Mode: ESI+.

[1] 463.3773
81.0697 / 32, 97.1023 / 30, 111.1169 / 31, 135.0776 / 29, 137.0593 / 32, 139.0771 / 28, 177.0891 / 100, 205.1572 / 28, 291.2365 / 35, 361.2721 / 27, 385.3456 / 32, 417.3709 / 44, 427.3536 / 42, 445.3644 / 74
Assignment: Ion formula probably C29H51O4+.

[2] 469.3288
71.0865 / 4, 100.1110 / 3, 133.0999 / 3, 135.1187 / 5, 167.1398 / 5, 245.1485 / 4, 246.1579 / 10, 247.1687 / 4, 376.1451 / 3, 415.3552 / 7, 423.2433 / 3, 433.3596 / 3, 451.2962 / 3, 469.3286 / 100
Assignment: Ion formula probably C28H46NaO4+. This ion alone may not settle the call.

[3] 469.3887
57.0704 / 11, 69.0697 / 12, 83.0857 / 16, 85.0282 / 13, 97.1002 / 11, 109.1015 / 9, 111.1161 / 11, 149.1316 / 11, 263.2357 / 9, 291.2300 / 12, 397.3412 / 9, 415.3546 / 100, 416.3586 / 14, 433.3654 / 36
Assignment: Ion formula probably C28H53O5+.
Fragment ions: 57.0704 C4H9+; 69.0697 C5H9+; 83.0857 C6H11+; 85.0282 C4H5O2+; 97.1002 C7H13+; 109.1015 C8H13+; 111.1161 C8H15+; 149.1316 C11H17+; 263.2357 C18H31O+; 415.3546 C28H47O2+ (3 H2O lost); 433.3654 C28H49O3+ (2 H2O lost)
Candidates for C28H52O5 [M+H]+, with the chance of each: CCCCCCCC(O)CCCCCCC(C(=O)O)C(O)CCC1(O)CCC2(CCCC2)C1: 7%; CCCCCCCC(O)C=CC=C(CCCCC(CCC(=O)O)CCC(C)C)CC(O)CO (in silico): 4%; 11-oxooctacosanedioic acid, O=C(O)CCCCCCCCCCCCCCCCC(=O)CCCCCCCCCC(=O)O: 3%; something else: 86%

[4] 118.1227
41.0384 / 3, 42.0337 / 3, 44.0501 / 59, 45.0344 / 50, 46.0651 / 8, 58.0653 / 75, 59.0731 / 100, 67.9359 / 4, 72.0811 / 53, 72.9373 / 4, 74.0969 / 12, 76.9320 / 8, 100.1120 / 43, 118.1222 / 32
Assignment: [M+H]+ of C6H15NO, probably N,N-Diethylethanolamine, CCN(CC)CCO. Class: Organonitrogen compounds.
Fragment ions: 44.0501 C2H6N+ (C4H10O lost); 45.0344 C2H5O+ (C4H11N lost); 46.0651 C2H8N+ (C4H8O lost); 58.0653 C3H8N+ (C3H8O lost); 72.0811 C4H10N+ (C2H6O lost); 74.0969 C4H12N+ (C2H4O lost); 100.1120 C6H14N+ (H2O lost); 118.1222 C6H16NO+ (precursor)
Candidates for C6H15NO [M+H]+, with the chance of each: N,N-Diethylethanolamine, CCN(CC)CCO: 80%; something else: 20%

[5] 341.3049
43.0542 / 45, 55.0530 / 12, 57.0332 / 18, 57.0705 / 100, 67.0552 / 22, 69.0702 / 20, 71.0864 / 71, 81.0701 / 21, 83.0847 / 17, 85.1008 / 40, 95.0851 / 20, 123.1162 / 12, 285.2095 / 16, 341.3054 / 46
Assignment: Probably MG 18:0, C21H42O4, as [M+H-H2O]+.
Fragment ions: 43.0542 C3H7+; 57.0332 C3H5O+; 57.0705 C4H9+; 69.0702 C5H9+; 81.0701 C6H9+; 83.0847 C6H11+; 85.1008 C6H13+; 95.0851 C7H11+; 123.1162 C9H15+; 341.3054 C21H41O3+ (precursor)

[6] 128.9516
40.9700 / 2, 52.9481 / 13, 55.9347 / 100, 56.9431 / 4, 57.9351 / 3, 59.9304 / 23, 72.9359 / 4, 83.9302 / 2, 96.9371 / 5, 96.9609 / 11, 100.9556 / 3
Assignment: Likely inorganic or metal-containing ion.

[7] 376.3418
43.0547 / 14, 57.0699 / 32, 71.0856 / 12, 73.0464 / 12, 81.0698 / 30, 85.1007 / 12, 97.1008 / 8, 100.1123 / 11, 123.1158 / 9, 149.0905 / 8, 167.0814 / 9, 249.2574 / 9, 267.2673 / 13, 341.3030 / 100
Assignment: Probably MG 18:0, C21H42O4, as [M+NH4]+.
Fragment ions: 43.0547 C3H7+; 57.0699 C4H9+; 71.0856 C5H11+; 81.0698 C6H9+; 85.1007 C6H13+; 97.1008 C7H13+; 123.1158 C9H15+; 249.2574 C18H33+ (C3H13NO4 lost); 267.2673 C18H35O+ (C3H11NO3 lost); 341.3030 C21H41O3+ (H2O + NH3 lost)

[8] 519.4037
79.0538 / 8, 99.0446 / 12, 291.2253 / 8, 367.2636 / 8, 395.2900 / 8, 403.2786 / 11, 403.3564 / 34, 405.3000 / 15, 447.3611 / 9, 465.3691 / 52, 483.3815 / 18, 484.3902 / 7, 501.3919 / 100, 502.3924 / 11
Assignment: Ion formula probably C32H55O5+.
Fragment ions: 79.0538 C6H7+; 99.0446 C5H7O2+; 403.3564 C27H47O2+ (C5H8O3 lost); 405.3000 C25H41O4+ (C7H14O lost); 447.3611 C32H47O+ (H8O4 lost); 483.3815 C32H51O3+ (2 H2O lost); 501.3919 C32H53O4+ (H2O lost)

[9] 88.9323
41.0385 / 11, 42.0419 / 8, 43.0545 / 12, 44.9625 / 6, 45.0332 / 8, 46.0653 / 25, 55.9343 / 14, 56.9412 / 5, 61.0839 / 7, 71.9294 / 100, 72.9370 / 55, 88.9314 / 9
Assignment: Likely iron adduct ion: FeHO2+.

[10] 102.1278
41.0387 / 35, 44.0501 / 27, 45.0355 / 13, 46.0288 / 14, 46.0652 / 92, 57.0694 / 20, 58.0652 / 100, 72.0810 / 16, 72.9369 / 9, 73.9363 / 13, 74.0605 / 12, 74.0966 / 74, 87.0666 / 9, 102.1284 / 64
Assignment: [M+H]+ of C6H15N, probably Triethylamine, CCN(CC)CC.
Fragment ions: 41.0387 C3H5+ (C3H11N lost); 44.0501 C2H6N+ (C4H10 lost); 46.0652 C2H8N+ (C4H8 lost); 57.0694 C4H9+ (C2H7N lost); 58.0652 C3H8N+ (C3H8 lost); 72.0810 C4H10N+ (C2H6 lost); 74.0966 C4H12N+ (C2H4 lost); 102.1284 C6H16N+ (precursor)
Candidates for C6H15N [M+H]+, with the chance of each: Triethylamine, CCN(CC)CC: 79%; something else: 21%

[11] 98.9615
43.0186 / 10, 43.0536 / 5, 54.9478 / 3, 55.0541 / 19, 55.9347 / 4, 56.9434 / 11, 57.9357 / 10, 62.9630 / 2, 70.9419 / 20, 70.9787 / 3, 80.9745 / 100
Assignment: Likely inorganic or metal-containing ion.

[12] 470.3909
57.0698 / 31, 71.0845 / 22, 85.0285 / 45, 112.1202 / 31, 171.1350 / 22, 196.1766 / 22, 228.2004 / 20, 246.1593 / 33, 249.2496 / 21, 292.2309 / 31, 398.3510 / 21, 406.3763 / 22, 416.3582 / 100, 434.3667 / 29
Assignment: Mass differences fit 3 H2O to 416.3582. Low-mass fragments fit 85.0285 C4H5O2+, 57.0698 C4H9+. No formula scored well. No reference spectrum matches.

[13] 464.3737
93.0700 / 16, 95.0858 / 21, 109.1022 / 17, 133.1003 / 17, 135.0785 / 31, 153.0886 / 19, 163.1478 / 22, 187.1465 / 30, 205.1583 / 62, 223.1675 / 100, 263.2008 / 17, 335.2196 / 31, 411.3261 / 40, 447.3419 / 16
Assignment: Ion formula probably C28H50NO4+.

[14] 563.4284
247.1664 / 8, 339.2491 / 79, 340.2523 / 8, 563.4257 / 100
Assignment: Ion formula probably C32H60NaO6+.
Fragment ions: 247.1664 C14H24NaO2+; 339.2491 C18H36NaO4+; 563.4257 C32H60NaO6+ (precursor)

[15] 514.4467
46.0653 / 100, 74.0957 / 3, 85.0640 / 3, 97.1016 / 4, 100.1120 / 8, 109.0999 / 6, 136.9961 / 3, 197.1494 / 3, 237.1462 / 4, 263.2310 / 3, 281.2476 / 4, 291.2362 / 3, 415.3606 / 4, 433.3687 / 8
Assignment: Low-mass fragments fit 100.1120 C6H14N+, 46.0653 C2H8N+. Candidate ion formulas, none certain: C30H60NO5+ (61% of fragment height). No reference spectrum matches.

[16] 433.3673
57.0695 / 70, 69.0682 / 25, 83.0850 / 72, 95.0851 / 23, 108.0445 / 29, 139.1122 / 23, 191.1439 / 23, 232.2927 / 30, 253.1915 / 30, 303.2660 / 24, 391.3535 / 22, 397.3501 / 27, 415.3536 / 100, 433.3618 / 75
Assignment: Low-mass fragments fit 139.1122 C9H15O+, 108.0445 C6H6NO+, 95.0851 C7H11+, 83.0850 C6H11+, 57.0695 C4H9+. No formula scored well. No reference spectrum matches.

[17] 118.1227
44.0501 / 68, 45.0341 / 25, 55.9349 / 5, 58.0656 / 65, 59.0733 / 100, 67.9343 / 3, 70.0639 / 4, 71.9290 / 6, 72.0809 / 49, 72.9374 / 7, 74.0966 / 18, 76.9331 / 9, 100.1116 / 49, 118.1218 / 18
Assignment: [M+H]+ of C6H15NO, probably N,N-Diethylethanolamine, CCN(CC)CCO. Class: Organonitrogen compounds.
Fragment ions: 44.0501 C2H6N+ (C4H10O lost); 45.0341 C2H5O+ (C4H11N lost); 58.0656 C3H8N+ (C3H8O lost); 72.0809 C4H10N+ (C2H6O lost); 74.0966 C4H12N+ (C2H4O lost); 100.1116 C6H14N+ (H2O lost); 118.1218 C6H16NO+ (precursor)
Candidates for C6H15NO [M+H]+, with the chance of each: N,N-Diethylethanolamine, CCN(CC)CCO: 80%; something else: 20%

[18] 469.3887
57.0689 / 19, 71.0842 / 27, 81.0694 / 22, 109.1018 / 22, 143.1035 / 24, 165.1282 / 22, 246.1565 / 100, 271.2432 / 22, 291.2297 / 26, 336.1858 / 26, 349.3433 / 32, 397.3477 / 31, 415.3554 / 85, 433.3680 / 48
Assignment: Mass differences fit 2 H2O to 433.3680, 3 H2O to 415.3554. Low-mass fragments fit 81.0694 C6H9+. No formula scored well. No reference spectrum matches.

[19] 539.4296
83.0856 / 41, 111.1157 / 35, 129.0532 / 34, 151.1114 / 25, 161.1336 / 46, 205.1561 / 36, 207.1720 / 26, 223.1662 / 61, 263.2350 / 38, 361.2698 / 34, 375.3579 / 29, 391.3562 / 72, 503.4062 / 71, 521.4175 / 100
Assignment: Mass differences fit H2O to 521.4175, 2 H2O to 503.4062. Low-mass fragments fit 151.1114 C10H15O+, 83.0856 C6H11+. No formula scored well. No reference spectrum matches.

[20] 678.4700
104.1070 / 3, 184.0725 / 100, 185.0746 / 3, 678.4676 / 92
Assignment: Ion formula probably C35H69NO9P+. Class: Glycerophospholipids.
Fragment ions: 184.0725 C5H15NO4P+; 678.4676 C35H69NO9P+ (precursor)

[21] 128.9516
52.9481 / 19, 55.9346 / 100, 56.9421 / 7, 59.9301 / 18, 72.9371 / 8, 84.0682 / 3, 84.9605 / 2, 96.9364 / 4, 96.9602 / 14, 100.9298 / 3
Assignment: Likely inorganic or metal-containing ion.

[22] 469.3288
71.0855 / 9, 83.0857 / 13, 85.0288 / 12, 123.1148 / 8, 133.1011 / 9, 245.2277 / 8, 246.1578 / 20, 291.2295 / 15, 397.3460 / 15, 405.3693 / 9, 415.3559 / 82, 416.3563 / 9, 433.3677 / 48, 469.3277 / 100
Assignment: Ion formula probably C28H46NaO4+. This ion alone may not settle the call.

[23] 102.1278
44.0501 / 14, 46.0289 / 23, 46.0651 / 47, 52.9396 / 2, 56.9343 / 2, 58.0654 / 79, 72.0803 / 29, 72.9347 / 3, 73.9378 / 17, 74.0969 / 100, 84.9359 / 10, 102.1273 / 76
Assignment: [M+H]+ of C6H15N, probably Triethylamine, CCN(CC)CC. Class: Organonitrogen compounds.
Fragment ions: 44.0501 C2H6N+ (C4H10 lost); 46.0651 C2H8N+ (C4H8 lost); 58.0654 C3H8N+ (C3H8 lost); 72.0803 C4H10N+ (C2H6 lost); 74.0969 C4H12N+ (C2H4 lost); 102.1273 C6H16N+ (precursor)
Candidates for C6H15N [M+H]+, with the chance of each: Triethylamine, CCN(CC)CC: 79%; something else: 21%

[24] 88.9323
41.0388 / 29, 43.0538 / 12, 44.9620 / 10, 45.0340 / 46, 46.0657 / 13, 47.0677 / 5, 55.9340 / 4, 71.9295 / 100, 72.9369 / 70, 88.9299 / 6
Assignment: Likely inorganic or metal-containing ion.

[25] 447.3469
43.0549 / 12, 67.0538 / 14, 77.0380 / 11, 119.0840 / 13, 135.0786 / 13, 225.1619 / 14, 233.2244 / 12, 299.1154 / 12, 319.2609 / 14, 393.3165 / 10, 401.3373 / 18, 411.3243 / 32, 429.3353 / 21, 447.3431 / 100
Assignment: Mass differences fit H2O to 429.3353, 2 H2O to 411.3243. Low-mass fragments fit 77.0380 C6H5+, 67.0538 C5H7+, 43.0549 C3H7+. No formula scored well. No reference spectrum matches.

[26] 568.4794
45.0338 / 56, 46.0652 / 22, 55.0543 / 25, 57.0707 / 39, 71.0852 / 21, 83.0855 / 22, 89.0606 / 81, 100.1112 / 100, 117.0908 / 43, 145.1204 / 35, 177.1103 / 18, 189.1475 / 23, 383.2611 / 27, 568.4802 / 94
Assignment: Ion formula probably C30H66NO8+.
Fragment ions: 45.0338 C2H5O+; 55.0543 C4H7+; 57.0707 C4H9+; 71.0852 C5H11+; 83.0855 C6H11+; 117.0908 C6H13O2+; 189.1475 C10H21O3+; 568.4802 C30H66NO8+ (precursor)

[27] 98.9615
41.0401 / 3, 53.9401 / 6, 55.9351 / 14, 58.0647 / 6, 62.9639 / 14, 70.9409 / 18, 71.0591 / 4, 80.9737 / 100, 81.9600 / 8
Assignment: Likely inorganic or metal-containing ion.

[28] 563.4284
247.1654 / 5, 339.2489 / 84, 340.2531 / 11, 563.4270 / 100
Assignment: Ion formula probably C32H60NaO6+.
Fragment ions: 247.1654 C14H24NaO2+; 339.2489 C18H36NaO4+; 563.4270 C32H60NaO6+ (precursor)

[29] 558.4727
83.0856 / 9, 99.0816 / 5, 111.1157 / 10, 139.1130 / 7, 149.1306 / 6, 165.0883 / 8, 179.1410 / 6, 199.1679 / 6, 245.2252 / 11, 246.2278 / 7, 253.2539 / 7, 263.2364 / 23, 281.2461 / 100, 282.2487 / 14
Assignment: Candidate ion formulas, none certain: C32H64NO6+ (49% of fragment height). If right, neutral C32H60O6, [M+NH4]+. Assuming C32H64NO6+: fragments: 281.2461 C18H33O2+, 263.2364 C18H31O+, 245.2252 C18H29+, 199.1679 C12H23O2+, 111.1157 C8H15+, 83.0856 C6H11+. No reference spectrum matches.

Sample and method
Source: Homo sapiens
Mass spectrometer: 6545 Q-TOF LC/MS
Data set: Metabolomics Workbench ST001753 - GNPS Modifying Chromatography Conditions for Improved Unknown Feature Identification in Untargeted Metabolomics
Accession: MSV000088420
